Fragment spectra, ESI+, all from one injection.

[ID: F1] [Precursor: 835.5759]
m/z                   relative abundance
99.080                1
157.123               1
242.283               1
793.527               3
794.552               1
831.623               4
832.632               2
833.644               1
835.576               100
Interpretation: Mass differences fit C3H6 to 793.527. By mass alone: 157.123 C9H17O2+. No confident formula. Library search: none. Retention 6.9 min.

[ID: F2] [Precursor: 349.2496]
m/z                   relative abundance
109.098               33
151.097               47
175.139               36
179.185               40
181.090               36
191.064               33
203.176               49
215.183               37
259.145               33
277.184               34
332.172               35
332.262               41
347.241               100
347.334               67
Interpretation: No confident formula. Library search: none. Retention 7.0 min.

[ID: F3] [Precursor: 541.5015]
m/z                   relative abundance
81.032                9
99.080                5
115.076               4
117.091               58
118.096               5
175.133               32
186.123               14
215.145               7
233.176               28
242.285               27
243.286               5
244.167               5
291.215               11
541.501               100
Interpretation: By mass alone: 117.091 C6H13O2+, 115.076 C6H11O2+. No confident formula. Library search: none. Retention 6.9 min.

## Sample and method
Mass spectrometer: maXis
Study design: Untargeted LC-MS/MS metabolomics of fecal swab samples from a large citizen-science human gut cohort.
Run type: blank
Study: AmericanGut3K dataset
Repository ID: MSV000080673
